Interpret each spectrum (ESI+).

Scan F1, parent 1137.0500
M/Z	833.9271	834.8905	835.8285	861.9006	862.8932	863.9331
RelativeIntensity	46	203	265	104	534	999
ann	-	C56H116NO2+	C58H107O2+	C58H117O3+	C57H116NO3+	C62H119+
Tentative composition C74H138NO6+. Eluted at 76.7 min.

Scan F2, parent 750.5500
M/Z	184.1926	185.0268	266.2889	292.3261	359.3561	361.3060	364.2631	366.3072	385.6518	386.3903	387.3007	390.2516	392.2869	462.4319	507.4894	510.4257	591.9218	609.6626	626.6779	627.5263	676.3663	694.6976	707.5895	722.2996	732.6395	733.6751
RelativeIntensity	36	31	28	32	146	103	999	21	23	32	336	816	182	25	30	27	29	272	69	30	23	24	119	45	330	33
Formula candidates: C43H76NO9+ 0.16. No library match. Eluted at 88.7 min.

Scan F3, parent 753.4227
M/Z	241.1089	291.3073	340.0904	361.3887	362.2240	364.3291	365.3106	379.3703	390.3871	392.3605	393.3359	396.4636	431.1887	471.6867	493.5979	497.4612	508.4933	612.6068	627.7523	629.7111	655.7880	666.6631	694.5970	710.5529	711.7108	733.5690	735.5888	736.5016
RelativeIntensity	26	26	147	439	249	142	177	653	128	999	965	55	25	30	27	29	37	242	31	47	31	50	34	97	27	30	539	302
Formula: undetermined. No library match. Eluted at 80.3 min.

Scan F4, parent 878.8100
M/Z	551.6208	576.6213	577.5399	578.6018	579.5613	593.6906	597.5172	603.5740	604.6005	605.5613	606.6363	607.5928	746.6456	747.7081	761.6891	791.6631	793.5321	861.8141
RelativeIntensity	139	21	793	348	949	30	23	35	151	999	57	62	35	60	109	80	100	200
ann	-	-	-	-	-	-	-	-	C40H78NO2+	-	-	C40H79O3+	-	-	-	-	-	-
Tentative composition C55H108NO6+. Eluted at 89.3 min.

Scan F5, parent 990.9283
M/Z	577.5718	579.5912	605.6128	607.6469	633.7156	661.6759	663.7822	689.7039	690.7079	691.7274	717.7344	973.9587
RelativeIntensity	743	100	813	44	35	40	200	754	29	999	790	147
ann	-	-	-	-	-	C45H89O2+	-	-	-	C47H95O2+	-	-
Tentative composition C63H124NO6+. Eluted at 75.1 min.

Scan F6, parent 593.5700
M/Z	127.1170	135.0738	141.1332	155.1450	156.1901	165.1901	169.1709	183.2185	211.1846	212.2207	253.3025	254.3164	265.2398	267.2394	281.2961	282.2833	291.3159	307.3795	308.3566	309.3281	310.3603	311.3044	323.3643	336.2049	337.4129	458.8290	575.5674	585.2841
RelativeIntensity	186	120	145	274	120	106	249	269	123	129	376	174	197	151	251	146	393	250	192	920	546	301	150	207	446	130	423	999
Small ions: 169.1709 C10H21N2+. Formula: undetermined. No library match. Eluted at 72.5 min.

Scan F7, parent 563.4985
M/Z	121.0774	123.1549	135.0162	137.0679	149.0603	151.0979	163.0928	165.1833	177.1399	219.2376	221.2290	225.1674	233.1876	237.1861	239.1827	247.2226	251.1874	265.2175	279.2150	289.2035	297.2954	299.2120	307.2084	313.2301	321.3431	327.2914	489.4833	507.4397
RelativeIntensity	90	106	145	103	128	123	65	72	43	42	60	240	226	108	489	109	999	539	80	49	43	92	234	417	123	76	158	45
Composition C36H67O4+; not identified further. This scan alone may not settle the call. Eluted at 68.5 min.

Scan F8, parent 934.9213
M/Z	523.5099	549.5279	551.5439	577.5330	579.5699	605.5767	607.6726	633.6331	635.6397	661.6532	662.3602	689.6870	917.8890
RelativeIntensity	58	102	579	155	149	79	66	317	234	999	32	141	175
ann	C34H67O3+	C36H69O3+	C36H71O3+	-	C38H75O3+	-	C42H87O+	-	-	C44H85O3+	-	-	C60H117O5+ (NH3 lost)
Tentative composition C60H120NO5+. This scan alone may not settle the call. Eluted at 72.8 min.

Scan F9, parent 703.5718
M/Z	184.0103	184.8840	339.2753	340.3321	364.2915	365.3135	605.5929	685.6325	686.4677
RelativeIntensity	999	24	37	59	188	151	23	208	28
Formula candidates: C42H81NaO4P+ 0.20. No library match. Eluted at 80.8 min.

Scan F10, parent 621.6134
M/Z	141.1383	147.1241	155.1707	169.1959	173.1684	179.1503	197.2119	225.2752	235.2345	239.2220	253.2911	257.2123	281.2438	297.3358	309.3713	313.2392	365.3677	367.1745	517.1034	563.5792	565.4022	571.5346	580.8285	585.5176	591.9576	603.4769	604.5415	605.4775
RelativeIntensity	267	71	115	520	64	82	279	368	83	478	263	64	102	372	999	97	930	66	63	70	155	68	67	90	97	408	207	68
Small ions: 169.1959 C12H25+, 147.1241 C5H15N4O+, 141.1383 C8H17N2+. Formula: undetermined. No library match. Eluted at 78.0 min.

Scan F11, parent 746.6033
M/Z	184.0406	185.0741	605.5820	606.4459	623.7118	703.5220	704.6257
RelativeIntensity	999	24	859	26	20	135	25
Mass differences fit C2H8NO4P to 605.5820. Formula candidates: C49H80NO4+ 0.23. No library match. Eluted at 84.0 min.

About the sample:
Organism or sample type: Homo sapiens
Mass spectrometer: LTQ Orbitrap Velos
Preparation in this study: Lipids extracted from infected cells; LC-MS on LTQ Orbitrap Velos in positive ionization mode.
Dose: MOI 5
Treatment: icSARS-CoV infection
Material: cells
Time: 60 h post-infection
Strain: 2B4
Method: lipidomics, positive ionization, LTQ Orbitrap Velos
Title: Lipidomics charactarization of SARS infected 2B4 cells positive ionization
